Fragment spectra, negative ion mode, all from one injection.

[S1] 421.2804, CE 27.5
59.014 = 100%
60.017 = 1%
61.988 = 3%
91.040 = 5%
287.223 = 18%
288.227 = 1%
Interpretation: Ion formula probably C21H41O8-.
Assigned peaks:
  59.014 C2H3O2-
  91.040 C3H7O3-
  287.223 C16H31O4-

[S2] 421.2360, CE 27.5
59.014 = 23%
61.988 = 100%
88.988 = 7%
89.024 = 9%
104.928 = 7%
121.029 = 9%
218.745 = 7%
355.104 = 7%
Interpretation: Small ions: 89.024 C3H5O3-, 59.014 C2H3O2-. Ranked ion formulas (unconfirmed): C22H33N2O6- (score 0.15, explains 75%).

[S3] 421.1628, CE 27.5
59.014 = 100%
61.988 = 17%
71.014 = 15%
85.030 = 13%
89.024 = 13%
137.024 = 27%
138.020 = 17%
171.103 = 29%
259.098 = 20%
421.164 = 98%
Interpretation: Small ions: 171.103 C9H15O3-, 89.024 C3H5O3-, 85.030 C4H5O2-, 71.014 C3H3O2-, 59.014 C2H3O2-.

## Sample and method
Organism listed for the study: Robinia pseudoacacia
Acquired on: Q Exactive
Project: Reference metabolome of Robinia pseudoacacia, several tissues, redundant spectra removed
